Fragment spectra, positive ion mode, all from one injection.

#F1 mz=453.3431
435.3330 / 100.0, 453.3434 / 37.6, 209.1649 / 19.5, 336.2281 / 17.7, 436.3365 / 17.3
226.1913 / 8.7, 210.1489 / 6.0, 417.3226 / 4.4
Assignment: Formula: undetermined. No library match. tR 42.1 min.

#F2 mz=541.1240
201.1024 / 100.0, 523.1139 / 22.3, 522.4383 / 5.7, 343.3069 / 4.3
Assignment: Formula: undetermined. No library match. tR 42.9 min.

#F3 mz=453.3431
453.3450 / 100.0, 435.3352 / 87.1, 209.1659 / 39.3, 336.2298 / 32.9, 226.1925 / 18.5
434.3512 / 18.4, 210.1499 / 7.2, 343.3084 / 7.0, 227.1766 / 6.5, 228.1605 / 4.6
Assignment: Formula: undetermined. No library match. tR 42.7 min.

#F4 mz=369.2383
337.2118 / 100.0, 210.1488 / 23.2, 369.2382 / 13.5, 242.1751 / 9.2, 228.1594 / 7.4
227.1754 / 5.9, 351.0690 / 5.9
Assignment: Formula: undetermined. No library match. tR 41.9 min.

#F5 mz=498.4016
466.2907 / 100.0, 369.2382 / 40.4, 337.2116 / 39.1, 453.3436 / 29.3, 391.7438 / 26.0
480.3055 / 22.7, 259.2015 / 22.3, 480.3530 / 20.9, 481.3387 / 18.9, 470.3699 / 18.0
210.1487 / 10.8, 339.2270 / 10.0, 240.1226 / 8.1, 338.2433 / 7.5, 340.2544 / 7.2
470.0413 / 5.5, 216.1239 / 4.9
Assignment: Formula: undetermined. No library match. tR 42.8 min.

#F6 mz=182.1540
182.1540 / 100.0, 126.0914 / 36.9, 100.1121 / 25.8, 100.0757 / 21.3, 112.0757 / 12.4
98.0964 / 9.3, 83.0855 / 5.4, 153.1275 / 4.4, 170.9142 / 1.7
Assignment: Formula: undetermined. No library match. tR 42.0 min.

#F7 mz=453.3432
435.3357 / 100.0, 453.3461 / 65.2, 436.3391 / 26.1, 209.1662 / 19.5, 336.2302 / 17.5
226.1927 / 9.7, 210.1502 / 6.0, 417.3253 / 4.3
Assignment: Formula: undetermined. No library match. tR 41.5 min.

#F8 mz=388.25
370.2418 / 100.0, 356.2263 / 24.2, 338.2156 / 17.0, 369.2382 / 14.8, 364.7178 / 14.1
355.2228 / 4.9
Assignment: Formula: undetermined. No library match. tR 43.0 min.

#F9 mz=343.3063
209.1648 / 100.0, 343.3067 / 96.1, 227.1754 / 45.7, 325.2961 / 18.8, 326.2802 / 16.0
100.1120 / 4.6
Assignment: Formula: undetermined. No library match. tR 42.5 min.

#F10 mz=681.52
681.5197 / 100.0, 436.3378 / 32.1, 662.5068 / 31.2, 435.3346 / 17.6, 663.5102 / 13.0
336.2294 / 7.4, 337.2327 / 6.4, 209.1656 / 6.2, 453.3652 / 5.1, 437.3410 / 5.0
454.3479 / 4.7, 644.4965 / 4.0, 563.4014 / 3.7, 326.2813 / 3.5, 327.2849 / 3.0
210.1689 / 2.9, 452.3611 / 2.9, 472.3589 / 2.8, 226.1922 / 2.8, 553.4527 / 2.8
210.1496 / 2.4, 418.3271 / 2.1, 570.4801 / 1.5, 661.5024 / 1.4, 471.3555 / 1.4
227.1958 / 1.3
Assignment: Formula: undetermined. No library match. tR 43.1 min.

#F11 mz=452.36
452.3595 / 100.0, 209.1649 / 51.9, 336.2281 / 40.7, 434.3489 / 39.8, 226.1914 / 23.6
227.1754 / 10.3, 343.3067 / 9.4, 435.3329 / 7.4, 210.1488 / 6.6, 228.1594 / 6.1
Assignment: Formula: undetermined. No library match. tR 42.5 min.

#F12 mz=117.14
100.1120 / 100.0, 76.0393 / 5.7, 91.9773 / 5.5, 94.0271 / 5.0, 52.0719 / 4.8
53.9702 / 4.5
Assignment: Formula: undetermined. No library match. tR 41.7 min.

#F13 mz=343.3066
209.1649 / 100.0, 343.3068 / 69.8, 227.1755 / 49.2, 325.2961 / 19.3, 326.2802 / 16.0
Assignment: Formula: undetermined. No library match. tR 43.1 min.

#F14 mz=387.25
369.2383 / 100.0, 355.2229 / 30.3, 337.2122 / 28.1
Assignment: Formula: undetermined. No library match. tR 42.7 min.

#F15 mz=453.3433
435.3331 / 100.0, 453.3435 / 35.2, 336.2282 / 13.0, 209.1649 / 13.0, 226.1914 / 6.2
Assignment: Formula: undetermined. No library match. tR 43.3 min.

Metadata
Source given for the study: environmental samples
Acquired on: LTQ Orbitrap Velos Pro
Study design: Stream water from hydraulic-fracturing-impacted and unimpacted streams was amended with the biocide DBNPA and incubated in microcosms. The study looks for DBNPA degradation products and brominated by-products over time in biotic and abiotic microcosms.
Preparation in this study: Filtered stream water, nano-HPLC on in-house C18 column (ACN/water/formic acid gradient), LTQ Orbitrap Velos Pro, positive ESI, data-dependent top 5 CID MS2.
This injection: setting: East Elk stream; health: hydraulic fracturing unimpacted; microcosm type: abiotic; time: day 28; material: stream water; treatment: DBNPA biocide
Study: The impacts of the biocide 2-2-dibromo-3-nitrilopropionamide on microbial community structure and degradation potential in streams impacted by hydraulic fracturing activity
